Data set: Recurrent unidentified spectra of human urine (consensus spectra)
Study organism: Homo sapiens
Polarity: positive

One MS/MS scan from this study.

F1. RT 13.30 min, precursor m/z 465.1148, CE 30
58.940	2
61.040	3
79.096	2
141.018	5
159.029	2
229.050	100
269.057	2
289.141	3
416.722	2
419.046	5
No confident formula. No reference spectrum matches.
